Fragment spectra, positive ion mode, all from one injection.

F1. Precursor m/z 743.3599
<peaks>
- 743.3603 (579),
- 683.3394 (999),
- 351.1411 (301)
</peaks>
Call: [M+Na]+ of C38H56O13; probably Cucurbitacin B 2-O-beta-D-glucoside, CC(=O)OC(C)(C)C=CC(=O)C(C)(O)C1C(O)CC2(C)C3CC=C4C(CC(OC5OC(CO)C(O)C(O)C5O)C(=O)C4(C)C)C3(C)C(=O)CC12C or a near isomer. (p = 0.87). RT = 3.7 min.
Candidates for C38H56O13 [M+Na]+, with the chance of each: Cucurbitacin B 2-O-beta-D-glucoside, CC(=O)OC(C)(C)C=CC(=O)C(C)(O)C1C(O)CC2(C)C3CC=C4C(CC(OC5OC(CO)C(O)C(O)C5O)C(=O)C4(C)C)C3(C)C(=O)CC12C: 49% | CC(=O)OC(C)(C)C=CC(=O)C(C)(O)C1C(OC2OC(CO)C(O)C(O)C2O)CC2(C)C3CC=C4C(CC(O)C(=O)C4(C)C)C3(C)C(=O)CC12C: 5% | CC(=O)OC(C)(C)C=CC(=O)C(C)(O)C1C(O)CC2(C)C3CC=C4C(CC5OC6OC(CO)C(O)C(O)C6OC5(O)C4(C)C)C3(C)C(=O)CC12C: 5% | other: 41%
Peaks: 743.3603 precursor | 683.3394 C36H52NaO11+ (loss of C2H4O2) | 351.1411 C16H24NaO7+

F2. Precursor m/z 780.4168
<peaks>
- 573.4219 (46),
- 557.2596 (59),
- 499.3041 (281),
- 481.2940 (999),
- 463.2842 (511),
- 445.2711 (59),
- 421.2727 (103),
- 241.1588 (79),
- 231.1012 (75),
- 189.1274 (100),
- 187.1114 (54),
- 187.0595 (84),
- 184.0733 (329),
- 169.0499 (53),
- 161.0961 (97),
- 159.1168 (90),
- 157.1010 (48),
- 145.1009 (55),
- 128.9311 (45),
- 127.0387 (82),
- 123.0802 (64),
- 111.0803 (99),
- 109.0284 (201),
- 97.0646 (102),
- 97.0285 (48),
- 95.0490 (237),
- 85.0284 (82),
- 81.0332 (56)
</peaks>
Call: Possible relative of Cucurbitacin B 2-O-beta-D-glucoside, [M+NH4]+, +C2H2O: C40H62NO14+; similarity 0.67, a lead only. Fragments with one fitting formula: 159.1168 C12H15+, 145.1009 C11H13+, 109.0284 C6H5O2+, 85.0284 C4H5O2+. RT = 4.0 min

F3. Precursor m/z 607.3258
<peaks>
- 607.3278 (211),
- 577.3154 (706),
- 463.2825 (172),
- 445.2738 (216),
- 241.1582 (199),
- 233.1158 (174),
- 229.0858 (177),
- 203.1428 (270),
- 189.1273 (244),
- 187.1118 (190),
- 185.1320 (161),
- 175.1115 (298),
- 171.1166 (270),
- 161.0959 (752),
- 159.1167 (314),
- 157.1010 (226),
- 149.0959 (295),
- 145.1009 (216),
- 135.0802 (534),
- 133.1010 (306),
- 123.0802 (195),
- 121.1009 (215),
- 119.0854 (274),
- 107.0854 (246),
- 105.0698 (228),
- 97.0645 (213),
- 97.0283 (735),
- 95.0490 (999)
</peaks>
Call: Ion formula probably C36H47O8+. This ion alone may not settle the call. (p = 0.89). RT = 3.5 min.
Peaks: 607.3278 precursor | 577.3154 C35H45O7+ (loss of CH2O) | 463.2825 C30H39O4+ (loss of C6H8O4) | 445.2738 C30H37O3+ (loss of C6H10O5) | 241.1582 C17H21O+ | 233.1158 C14H17O3+ | 229.0858 C14H13O3+ | 203.1428 C14H19O+ | 189.1273 C13H17O+ | 187.1118 C13H15O+ | 185.1320 C14H17+ | 175.1115 C12H15O+ | 171.1166 C13H15+ | 161.0959 C11H13O+ | 159.1167 C12H15+ | 157.1010 C12H13+ | 149.0959 C10H13O+ | 145.1009 C11H13+ | 135.0802 C9H11O+ | 133.1010 C10H13+ | 123.0802 C8H11O+ | 121.1009 C9H13+ | 119.0854 C9H11+ | 107.0854 C8H11+ | 105.0698 C8H9+ | 97.0645 C6H9O+ | 97.0283 C5H5O2+ | 95.0490 C6H7O+

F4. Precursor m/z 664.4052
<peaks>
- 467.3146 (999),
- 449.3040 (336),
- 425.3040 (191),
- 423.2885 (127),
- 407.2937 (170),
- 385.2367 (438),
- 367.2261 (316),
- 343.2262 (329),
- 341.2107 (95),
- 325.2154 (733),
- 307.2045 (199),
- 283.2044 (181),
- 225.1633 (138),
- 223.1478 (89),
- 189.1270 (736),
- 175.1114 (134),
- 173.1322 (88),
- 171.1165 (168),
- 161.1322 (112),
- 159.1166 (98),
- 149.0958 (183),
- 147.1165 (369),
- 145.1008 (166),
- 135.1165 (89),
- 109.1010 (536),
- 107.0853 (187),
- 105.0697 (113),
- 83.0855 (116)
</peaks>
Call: C36H58NO10+; most likely C36H54O10 as [M+NH4]+. No structure assigned. Class: Steroids and steroid derivatives. (p = 0.89). RT = 4.2 min.
Candidates for C36H54O10 [M+NH4]+, with the chance of each: CC(C)=CC1CC(C)(O)C2C(CC3(C)C4CC=C5C(CC(OC6OC(CO)C(O)C(O)C6O)C(=O)C5(C)C)C4(C)C(=O)CC23C)O1 (in silico): 12% | other: 88%
Peaks: 467.3146 C30H43O4+ (loss of C6H15NO6) | 425.3040 C28H41O3+ | 423.2885 C28H39O3+ | 407.2937 C28H39O2+ | 385.2367 C24H33O4+ | 367.2261 C24H31O3+ | 343.2262 C22H31O3+ | 341.2107 C22H29O3+ | 325.2154 C22H29O2+ | 307.2045 C22H27O+ | 283.2044 C20H27O+ | 225.1633 C17H21+ | 223.1478 C17H19+ | 189.1270 C13H17O+ | 175.1114 C12H15O+ | 173.1322 C13H17+ | 171.1165 C13H15+ | 161.1322 C12H17+ | 159.1166 C12H15+ | 149.0958 C10H13O+ | 147.1165 C11H15+ | 145.1008 C11H13+ | 135.1165 C10H15+ | 109.1010 C8H13+ | 107.0853 C8H11+ | 105.0697 C8H9+ | 83.0855 C6H11+

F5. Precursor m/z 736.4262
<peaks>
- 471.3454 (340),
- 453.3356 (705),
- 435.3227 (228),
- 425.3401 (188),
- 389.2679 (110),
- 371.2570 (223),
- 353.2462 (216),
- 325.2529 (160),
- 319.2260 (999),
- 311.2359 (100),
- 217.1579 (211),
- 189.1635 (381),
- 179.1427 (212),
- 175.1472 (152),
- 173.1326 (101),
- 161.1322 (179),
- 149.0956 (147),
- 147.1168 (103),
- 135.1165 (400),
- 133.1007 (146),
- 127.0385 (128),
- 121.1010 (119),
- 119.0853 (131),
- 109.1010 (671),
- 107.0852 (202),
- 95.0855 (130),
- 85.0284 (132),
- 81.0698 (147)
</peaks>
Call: C39H62NO12+; most likely C39H58O12 as [M+NH4]+. No structure assigned. (p = 0.87). RT = 4.2 min.
Peaks: 471.3454 C30H47O4+ | 453.3356 C30H45O3+ | 435.3227 C30H43O2+ | 425.3401 C29H45O2+ | 389.2679 C24H37O4+ | 371.2570 C24H35O3+ | 353.2462 C24H33O2+ | 325.2529 C23H33O+ | 319.2260 C20H31O3+ | 311.2359 C22H31O+ | 217.1579 C15H21O+ | 189.1635 C14H21+ | 179.1427 C12H19O+ | 175.1472 C13H19+ | 173.1326 C13H17+ | 161.1322 C12H17+ | 149.0956 C10H13O+ | 147.1168 C11H15+ | 135.1165 C10H15+ | 133.1007 C10H13+ | 127.0385 C6H7O3+ | 121.1010 C9H13+ | 119.0853 C9H11+ | 109.1010 C8H13+ | 107.0852 C8H11+ | 95.0855 C7H11+ | 85.0284 C4H5O2+ | 81.0698 C6H9+

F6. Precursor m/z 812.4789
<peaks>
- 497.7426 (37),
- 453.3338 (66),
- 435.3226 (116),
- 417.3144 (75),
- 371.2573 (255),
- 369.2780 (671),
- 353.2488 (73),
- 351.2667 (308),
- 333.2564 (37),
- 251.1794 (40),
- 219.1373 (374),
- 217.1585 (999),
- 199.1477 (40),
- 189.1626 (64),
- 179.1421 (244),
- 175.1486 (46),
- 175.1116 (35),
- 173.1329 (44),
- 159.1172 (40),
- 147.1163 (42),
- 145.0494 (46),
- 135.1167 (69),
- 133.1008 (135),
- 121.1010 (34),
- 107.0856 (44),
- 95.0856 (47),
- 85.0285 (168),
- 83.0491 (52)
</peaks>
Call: C42H70NO14+; most likely C42H66O14 as [M+NH4]+. No structure assigned. (p = 0.78). RT = 3.9 min.
Peaks: 453.3338 C30H45O3+ | 435.3226 C30H43O2+ | 417.3144 C30H41O+ | 371.2573 C24H35O3+ | 369.2780 C25H37O2+ | 353.2488 C24H33O2+ | 351.2667 C25H35O+ | 219.1373 C14H19O2+ | 217.1585 C15H21O+ | 189.1626 C14H21+ | 179.1421 C12H19O+ | 175.1486 C13H19+ | 173.1329 C13H17+ | 159.1172 C12H15+ | 147.1163 C11H15+ | 145.0494 C6H9O4+ | 135.1167 C10H15+ | 133.1008 C10H13+ | 107.0856 C8H11+ | 95.0856 C7H11+ | 85.0285 C4H5O2+ | 83.0491 C5H7O+

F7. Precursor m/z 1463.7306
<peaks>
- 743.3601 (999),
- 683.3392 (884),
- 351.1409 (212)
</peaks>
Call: Ion formula probably C76H112NaO26+. Some main peaks are unassigned, so the spectrum may be mixed. RT = 3.7 min

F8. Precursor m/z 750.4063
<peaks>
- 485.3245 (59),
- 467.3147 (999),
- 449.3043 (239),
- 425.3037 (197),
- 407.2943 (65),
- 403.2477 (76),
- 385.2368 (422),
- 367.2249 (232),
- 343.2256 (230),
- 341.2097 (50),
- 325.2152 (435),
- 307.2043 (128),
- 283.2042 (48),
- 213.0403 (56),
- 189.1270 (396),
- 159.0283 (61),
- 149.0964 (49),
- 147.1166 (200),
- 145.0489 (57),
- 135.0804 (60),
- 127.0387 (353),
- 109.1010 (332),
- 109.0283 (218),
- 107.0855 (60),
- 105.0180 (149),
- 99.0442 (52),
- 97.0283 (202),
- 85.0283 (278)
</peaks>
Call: C39H60NO13+; most likely C39H56O13 as [M+NH4]+. No structure assigned. (p = 0.81). RT = 4.3 min.
Candidates for C39H56O13 [M+NH4]+, with the chance of each: CC(C)=CC1CC(C)(O)C2C(CC3(C)C4CC=C5C(CC(OC6OC(COC(=O)CC(=O)O)C(O)C(O)C6O)C(=O)C5(C)C)C4(C)C(=O)CC23C)O1 (in silico): 17% | other: 83%
Peaks: 485.3245 C30H45O5+ | 467.3147 C30H43O4+ | 449.3043 C30H41O3+ | 425.3037 C28H41O3+ | 407.2943 C28H39O2+ | 403.2477 C24H35O5+ | 385.2368 C24H33O4+ | 367.2249 C24H31O3+ | 343.2256 C22H31O3+ | 341.2097 C22H29O3+ | 325.2152 C22H29O2+ | 307.2043 C22H27O+ | 283.2042 C20H27O+ | 213.0403 C9H9O6+ | 189.1270 C13H17O+ | 159.0283 C6H7O5+ | 149.0964 C10H13O+ | 147.1166 C11H15+ | 145.0489 C6H9O4+ | 135.0804 C9H11O+ | 127.0387 C6H7O3+ | 109.1010 C8H13+ | 109.0283 C6H5O2+ | 107.0855 C8H11+ | 105.0180 C3H5O4+ | 99.0442 C5H7O2+ | 97.0283 C5H5O2+ | 85.0283 C4H5O2+

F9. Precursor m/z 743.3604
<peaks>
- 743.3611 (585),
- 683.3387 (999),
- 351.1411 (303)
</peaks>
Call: [M+Na]+ of C38H56O13; probably Cucurbitacin B 2-O-beta-D-glucoside, CC(=O)OC(C)(C)C=CC(=O)C(C)(O)C1C(O)CC2(C)C3CC=C4C(CC(OC5OC(CO)C(O)C(O)C5O)C(=O)C4(C)C)C3(C)C(=O)CC12C or a near isomer. Class: Steroids and steroid derivatives. (p = 0.87). RT = 3.6 min.
Candidates for C38H56O13 [M+Na]+, with the chance of each: Cucurbitacin B 2-O-beta-D-glucoside, CC(=O)OC(C)(C)C=CC(=O)C(C)(O)C1C(O)CC2(C)C3CC=C4C(CC(OC5OC(CO)C(O)C(O)C5O)C(=O)C4(C)C)C3(C)C(=O)CC12C: 49% | CC(=O)OC(C)(C)C=CC(=O)C(C)(O)C1C(OC2OC(CO)C(O)C(O)C2O)CC2(C)C3CC=C4C(CC(O)C(=O)C4(C)C)C3(C)C(=O)CC12C: 5% | CC(=O)OC(C)(C)C=CC(=O)C(C)(O)C1C(O)CC2(C)C3CC=C4C(CC5OC6OC(CO)C(O)C(O)C6OC5(O)C4(C)C)C3(C)C(=O)CC12C: 5% | other: 41%
Peaks: 743.3611 precursor | 683.3387 C36H52NaO11+ (loss of C2H4O2) | 351.1411 C16H24NaO7+

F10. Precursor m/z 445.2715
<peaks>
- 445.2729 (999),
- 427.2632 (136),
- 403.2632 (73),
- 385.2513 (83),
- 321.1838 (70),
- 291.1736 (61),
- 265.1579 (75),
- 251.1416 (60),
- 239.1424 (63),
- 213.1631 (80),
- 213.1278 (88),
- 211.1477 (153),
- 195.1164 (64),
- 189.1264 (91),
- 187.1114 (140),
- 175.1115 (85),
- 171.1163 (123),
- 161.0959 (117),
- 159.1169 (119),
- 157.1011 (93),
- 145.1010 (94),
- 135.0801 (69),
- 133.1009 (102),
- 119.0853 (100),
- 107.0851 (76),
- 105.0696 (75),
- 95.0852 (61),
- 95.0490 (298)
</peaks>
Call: Ion formula probably C30H37O3+. A better scan would help confirm this. (p = 0.67). RT = 3.7 min.
Peaks: 445.2729 precursor | 427.2632 C30H35O2+ (loss of H2O) | 403.2632 C28H35O2+ (loss of C2H2O) | 385.2513 C28H33O+ (loss of C2H4O2) | 321.1838 C22H25O2+ (loss of C8H12O) | 291.1736 C21H23O+ (loss of C9H14O2) | 265.1579 C19H21O+ (loss of C11H16O2) | 251.1416 C18H19O+ (loss of C12H18O2) | 239.1424 C17H19O+ | 213.1631 C16H21+ | 213.1278 C15H17O+ | 211.1477 C16H19+ | 195.1164 C15H15+ | 189.1264 C13H17O+ | 187.1114 C13H15O+ | 175.1115 C12H15O+ | 171.1163 C13H15+ | 161.0959 C11H13O+ | 159.1169 C12H15+ | 157.1011 C12H13+ | 145.1010 C11H13+ | 135.0801 C9H11O+ | 133.1009 C10H13+ | 119.0853 C9H11+ | 107.0851 C8H11+ | 105.0696 C8H9+ | 95.0852 C7H11+ | 95.0490 C6H7O+

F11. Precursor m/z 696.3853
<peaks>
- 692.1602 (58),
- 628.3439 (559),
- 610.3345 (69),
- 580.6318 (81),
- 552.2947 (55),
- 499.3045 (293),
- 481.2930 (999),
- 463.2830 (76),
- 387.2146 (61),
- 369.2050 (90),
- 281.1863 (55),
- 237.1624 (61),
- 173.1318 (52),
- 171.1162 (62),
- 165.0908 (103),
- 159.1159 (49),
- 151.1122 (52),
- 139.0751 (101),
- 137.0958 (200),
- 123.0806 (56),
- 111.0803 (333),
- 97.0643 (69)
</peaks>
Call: Tentative formulas, best first: C36H59NO10P+ 0.11. Fragments with one fitting formula: 173.1318 C13H17+, 171.1162 C13H15+, 151.1122 C10H15O+, 123.0806 C8H11O+. RT = 3.5 min

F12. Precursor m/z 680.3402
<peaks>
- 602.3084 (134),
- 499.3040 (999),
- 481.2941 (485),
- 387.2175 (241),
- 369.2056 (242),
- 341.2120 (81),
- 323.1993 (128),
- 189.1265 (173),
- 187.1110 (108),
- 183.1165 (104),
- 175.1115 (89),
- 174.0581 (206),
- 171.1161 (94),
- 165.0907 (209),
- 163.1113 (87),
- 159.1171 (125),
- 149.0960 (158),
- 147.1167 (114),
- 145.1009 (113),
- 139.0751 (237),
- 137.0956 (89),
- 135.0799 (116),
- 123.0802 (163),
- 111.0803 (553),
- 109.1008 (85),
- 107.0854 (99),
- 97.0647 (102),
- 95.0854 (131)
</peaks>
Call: Tentative formulas, best first: C31H55NO13P+ 0.16. Fragments with one fitting formula: 171.1161 C13H15+, 159.1171 C12H15+, 149.0960 C10H13O+, 147.1167 C11H15+, 145.1009 C11H13+, 109.1008 C8H13+, 107.0854 C8H11+, 95.0854 C7H11+. RT = 3.4 min

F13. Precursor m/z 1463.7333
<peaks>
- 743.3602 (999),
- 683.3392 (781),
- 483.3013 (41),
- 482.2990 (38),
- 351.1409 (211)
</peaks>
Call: Ion formula probably C76H112NaO26+. Some main peaks are unassigned, so the spectrum may be mixed. RT = 3.7 min

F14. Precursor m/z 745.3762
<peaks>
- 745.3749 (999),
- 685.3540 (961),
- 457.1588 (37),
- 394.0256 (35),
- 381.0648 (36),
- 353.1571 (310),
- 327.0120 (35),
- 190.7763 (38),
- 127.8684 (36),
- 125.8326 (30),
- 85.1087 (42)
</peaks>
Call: Tentatively CC(=O)OC(C)(C)C=CC(=O)C(C)(O)C1C(O)CC2(C)C3CC=C4C(CC(OC5OC(CO)C(O)C(O)C5O)C(O)C4(C)C)C3(C)C(=O)CC12C or a related isomer (C38H58O13, [M+Na]+). (p = 0.51). RT = 3.4 min.
Candidates for C38H58O13 [M+Na]+, with the chance of each: CC(=O)OC(C)(C)C=CC(=O)C(C)(O)C1C(O)CC2(C)C3CC=C4C(CC(OC5OC(CO)C(O)C(O)C5O)C(O)C4(C)C)C3(C)C(=O)CC12C: 16% | other: 84%
Peaks: 745.3749 precursor | 685.3540 C36H54NaO11+ (loss of C2H4O2)

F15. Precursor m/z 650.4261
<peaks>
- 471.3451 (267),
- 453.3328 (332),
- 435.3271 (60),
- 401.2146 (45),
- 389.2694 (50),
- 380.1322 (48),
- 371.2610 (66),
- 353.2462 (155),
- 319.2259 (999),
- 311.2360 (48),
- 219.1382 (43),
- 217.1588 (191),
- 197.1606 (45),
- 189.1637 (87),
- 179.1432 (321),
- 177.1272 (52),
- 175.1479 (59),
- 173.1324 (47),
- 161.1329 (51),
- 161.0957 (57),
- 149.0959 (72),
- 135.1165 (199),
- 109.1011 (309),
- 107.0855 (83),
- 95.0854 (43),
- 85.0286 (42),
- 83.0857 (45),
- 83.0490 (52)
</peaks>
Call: C36H60NO9+; most likely C36H56O9 as [M+NH4]+. No structure assigned. (p = 0.80). RT = 4.1 min.
Candidates for C36H56O9 [M+NH4]+, with the chance of each: CC(C)=CC1CC(C)(O)C2C(CC3(C)C4CC=C5C(CCC(OC6OC(CO)C(O)C(O)C6O)C5(C)C)C4(C)C(=O)CC23C)O1 (in silico): 14% | other: 86%
Peaks: 471.3451 C30H47O4+ (loss of C6H13NO5) | 401.2146 C20H33O8+ | 389.2694 C24H37O4+ | 380.1322 C18H22NO8+ | 353.2462 C24H33O2+ | 319.2259 C20H31O3+ | 311.2360 C22H31O+ | 219.1382 C14H19O2+ | 217.1588 C15H21O+ | 189.1637 C14H21+ | 179.1432 C12H19O+ | 177.1272 C12H17O+ | 175.1479 C13H19+ | 173.1324 C13H17+ | 161.1329 C12H17+ | 161.0957 C11H13O+ | 149.0959 C10H13O+ | 135.1165 C10H15+ | 109.1011 C8H13+ | 107.0855 C8H11+ | 95.0854 C7H11+ | 85.0286 C4H5O2+ | 83.0857 C6H11+ | 83.0490 C5H7O+

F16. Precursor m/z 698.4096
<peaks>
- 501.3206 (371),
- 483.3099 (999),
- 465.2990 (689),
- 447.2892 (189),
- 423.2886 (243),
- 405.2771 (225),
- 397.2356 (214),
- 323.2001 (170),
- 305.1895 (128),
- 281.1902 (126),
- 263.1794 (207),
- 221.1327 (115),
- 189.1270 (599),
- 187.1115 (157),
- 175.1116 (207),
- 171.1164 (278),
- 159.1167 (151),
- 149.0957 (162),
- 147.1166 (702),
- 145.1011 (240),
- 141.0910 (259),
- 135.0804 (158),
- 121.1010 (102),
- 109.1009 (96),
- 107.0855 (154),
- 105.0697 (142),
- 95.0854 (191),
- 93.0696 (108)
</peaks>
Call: The ion is C36H60NO12+. (p = 0.99). RT = 3.3 min.
Peaks: 501.3206 C30H45O6+ (loss of C6H15NO6) | 323.2001 C22H27O2+ | 305.1895 C22H25O+ | 281.1902 C20H25O+ | 263.1794 C20H23+ | 221.1327 C17H17+ | 189.1270 C13H17O+ | 187.1115 C13H15O+ | 175.1116 C12H15O+ | 171.1164 C13H15+ | 159.1167 C12H15+ | 149.0957 C10H13O+ | 147.1166 C11H15+ | 145.1011 C11H13+ | 141.0910 C8H13O2+ | 135.0804 C9H11O+ | 121.1010 C9H13+ | 109.1009 C8H13+ | 107.0855 C8H11+ | 105.0697 C8H9+ | 95.0854 C7H11+ | 93.0696 C7H9+

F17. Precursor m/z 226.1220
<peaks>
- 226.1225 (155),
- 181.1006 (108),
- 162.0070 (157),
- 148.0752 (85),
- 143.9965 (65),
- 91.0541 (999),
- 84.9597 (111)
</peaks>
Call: Ion formula probably C15H16NO+. (p = 0.82). RT = 4.4 min.
Peaks: 226.1225 precursor | 181.1006 C14H13+ (loss of CH3NO) | 148.0752 C9H10NO+ (loss of C6H6) | 91.0541 C7H7+ (loss of C8H9NO)

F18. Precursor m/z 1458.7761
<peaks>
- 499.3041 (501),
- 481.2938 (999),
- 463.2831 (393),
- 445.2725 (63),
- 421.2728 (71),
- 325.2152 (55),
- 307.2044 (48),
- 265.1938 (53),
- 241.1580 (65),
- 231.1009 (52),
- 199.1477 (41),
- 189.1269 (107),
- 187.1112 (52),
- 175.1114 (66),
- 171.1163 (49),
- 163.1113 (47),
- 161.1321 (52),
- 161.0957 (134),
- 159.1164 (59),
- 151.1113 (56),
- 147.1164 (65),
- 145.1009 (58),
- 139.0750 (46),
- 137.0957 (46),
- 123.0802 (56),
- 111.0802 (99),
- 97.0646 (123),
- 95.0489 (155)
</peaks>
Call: Tentatively Cucurbitacin B 2-O-beta-D-glucoside, CC(=O)OC(C)(C)C=CC(=O)C(C)(O)C1C(O)CC2(C)C3CC=C4C(CC(OC5OC(CO)C(O)C(O)C5O)C(=O)C4(C)C)C3(C)C(=O)CC12C or a related isomer (C38H56O13, [2M+NH4]+). This ion alone may not settle the call. (p = 0.69). RT = 3.7 min.
Peaks: 499.3041 C30H43O6+ | 481.2938 C30H41O5+ | 463.2831 C30H39O4+ | 445.2725 C30H37O3+ | 421.2728 C28H37O3+ | 325.2152 C22H29O2+ | 307.2044 C22H27O+ | 265.1938 C20H25+ | 241.1580 C17H21O+ | 231.1009 C14H15O3+ | 199.1477 C15H19+ | 189.1269 C13H17O+ | 187.1112 C13H15O+ | 175.1114 C12H15O+ | 171.1163 C13H15+ | 163.1113 C11H15O+ | 161.1321 C12H17+ | 161.0957 C11H13O+ | 159.1164 C12H15+ | 151.1113 C10H15O+ | 147.1164 C11H15+ | 145.1009 C11H13+ | 139.0750 C8H11O2+ | 137.0957 C9H13O+ | 123.0802 C8H11O+ | 111.0802 C7H11O+ | 97.0646 C6H9O+ | 95.0489 C6H7O+

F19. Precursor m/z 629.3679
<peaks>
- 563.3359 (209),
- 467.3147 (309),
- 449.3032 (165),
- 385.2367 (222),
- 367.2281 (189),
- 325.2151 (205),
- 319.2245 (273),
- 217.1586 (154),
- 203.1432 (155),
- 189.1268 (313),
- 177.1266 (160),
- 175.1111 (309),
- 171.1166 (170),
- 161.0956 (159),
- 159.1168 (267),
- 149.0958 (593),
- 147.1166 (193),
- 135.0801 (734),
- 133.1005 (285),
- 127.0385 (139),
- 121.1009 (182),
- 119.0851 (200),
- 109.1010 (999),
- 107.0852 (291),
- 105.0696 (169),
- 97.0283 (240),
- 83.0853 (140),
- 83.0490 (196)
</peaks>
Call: Ion formula probably C36H53O9+. (p = 0.78). RT = 3.9 min.
Peaks: 563.3359 C35H47O6+ (loss of CH6O3) | 467.3147 C30H43O4+ (loss of C6H10O5) | 449.3032 C30H41O3+ (loss of C6H12O6) | 385.2367 C24H33O4+ | 367.2281 C24H31O3+ | 325.2151 C22H29O2+ | 319.2245 C20H31O3+ | 217.1586 C15H21O+ | 203.1432 C14H19O+ | 189.1268 C13H17O+ | 177.1266 C12H17O+ | 175.1111 C12H15O+ | 171.1166 C13H15+ | 161.0956 C11H13O+ | 159.1168 C12H15+ | 149.0958 C10H13O+ | 147.1166 C11H15+ | 135.0801 C9H11O+ | 133.1005 C10H13+ | 127.0385 C6H7O3+ | 121.1009 C9H13+ | 119.0851 C9H11+ | 109.1010 C8H13+ | 107.0852 C8H11+ | 105.0696 C8H9+ | 97.0283 C5H5O2+ | 83.0853 C6H11+ | 83.0490 C5H7O+

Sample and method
Source: Cucumis melo and Bacillus subtilis
Mass spectrometer: Q Exactive
Preparation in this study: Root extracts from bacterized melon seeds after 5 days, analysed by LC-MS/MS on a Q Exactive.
Sample metadata: material: seed root; time: 5 days; setting: root position: mitad; strain: FZB42; genotype: bmyA fen double knockout
Title: Bacterized roots 3
MassIVE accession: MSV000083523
